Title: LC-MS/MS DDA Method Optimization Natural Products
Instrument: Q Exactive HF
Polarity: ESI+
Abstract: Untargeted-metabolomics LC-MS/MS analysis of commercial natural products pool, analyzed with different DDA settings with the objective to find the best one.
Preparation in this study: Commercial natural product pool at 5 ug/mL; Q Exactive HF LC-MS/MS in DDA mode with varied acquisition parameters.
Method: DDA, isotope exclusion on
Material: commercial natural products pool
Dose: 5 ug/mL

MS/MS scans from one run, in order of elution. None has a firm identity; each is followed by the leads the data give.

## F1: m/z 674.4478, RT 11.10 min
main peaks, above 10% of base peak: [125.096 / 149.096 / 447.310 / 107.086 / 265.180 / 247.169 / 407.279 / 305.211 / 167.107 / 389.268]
Tentatively Monensin B, COC(C(C)C(=O)O)C(C)C1OC2(CCC(C)(C3CCC(C)(C4OC(C5OC(O)(CO)C(C)CC5C)CC4C)O3)O2)CC(O)C1C or a related isomer (C35H60O11, [M+NH4]+). Class: Fatty Acyls. (p = 0.52).
Assigned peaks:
  107.086 = C8H11+
  125.096 = C8H13O+
  149.096 = C10H13O+
  167.107 = C10H15O2+
  247.169 = C16H23O2+
  265.180 = C16H25O3+
  305.211 = C19H29O3+
  407.279 = C24H39O5+
Candidates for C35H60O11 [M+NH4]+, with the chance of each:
  Monensin B, COC(C(C)C(=O)O)C(C)C1OC2(CCC(C)(C3CCC(C)(C4OC(C5OC(O)(CO)C(C)CC5C)CC4C)O3)O2)CC(O)C1C 0.42
  CCC1(C2OC(C3OC(O)(CO)C(C)CC3C)CC2C)CCC(C2(C)CCC3(CC(O)C(C)C(C(C)C(O)C(C)C(=O)O)O3)O2)O1 0.05
  other 0.53

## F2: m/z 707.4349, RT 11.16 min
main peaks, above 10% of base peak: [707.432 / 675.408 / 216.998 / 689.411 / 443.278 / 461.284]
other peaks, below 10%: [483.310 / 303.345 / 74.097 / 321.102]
Likely formula C37H64O11 ([M+Na]+, ion C37H64NaO11+). Class: Fatty Acyls. A better scan would help confirm this. (p = 0.93).
Assigned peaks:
  216.998 = C7H5O8+
  443.278 = C25H40NaO5+
  483.310 = C28H44NaO5+
  675.408 = C36H60NaO10+
  707.432 = precursor
Candidates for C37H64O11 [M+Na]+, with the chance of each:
  CCC1(C2OC(C3OC(O)(CO)C(C)CC3C)CC2C)CCC(C2(C)CCC3(CC(O)C(C)C(C(C)C(OC)C(C)C(=O)OC)O3)O2)O1 0.21
  CCC(C(=O)O)C(OC)C(C)C1OC2(CCC(C)(C3CCC(CC)(C4OC(C5OC(O)(CO)C(C)CC5C)CC4C)O3)O2)CC(O)C1C 0.05
  CCC1(C2OC(C3OC(CO)(OC)C(C)CC3C)CC2C)CCC(C2(C)CCC3(CC(O)C(C)C(C(C)C(OC)C(C)C(=O)O)O3)O2)O1 0.04
  CCC1(C2OC(C3OC(O)(CO)C(C)CC3C)CC2C)CCC(C2(C)CCC3(CC(OC)C(C)C(C(C)C(OC)C(C)C(=O)O)O3)O2)O1 0.04
  CCC1(C2OC(C3OC(O)(CO)C(C)CC3C)CC2C)CCC(C2(C)CCC3(CC(O)C(C)C(C(C)C(CCCC(=O)O)OC)O3)O2)O1 0.04
  other 0.62

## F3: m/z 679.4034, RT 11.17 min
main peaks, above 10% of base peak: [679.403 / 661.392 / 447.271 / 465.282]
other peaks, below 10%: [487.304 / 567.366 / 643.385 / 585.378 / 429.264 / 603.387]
Tentatively Monensin B, COC(C(C)C(=O)O)C(C)C1OC2(CCC(C)(C3CCC(C)(C4OC(C5OC(O)(CO)C(C)CC5C)CC4C)O3)O2)CC(O)C1C or a related isomer (C35H60O11, [M+Na]+). Class: Fatty Acyls. (p = 0.52).
Assigned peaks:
  447.271 = C24H40NaO6+
  465.282 = C24H42NaO7+
  487.304 = C27H44NaO6+
  603.387 = C33H56NaO8+
  661.392 = C35H58NaO10+
  679.403 = precursor
Candidates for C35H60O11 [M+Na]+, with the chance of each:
  Monensin B, COC(C(C)C(=O)O)C(C)C1OC2(CCC(C)(C3CCC(C)(C4OC(C5OC(O)(CO)C(C)CC5C)CC4C)O3)O2)CC(O)C1C 0.43
  other 0.57
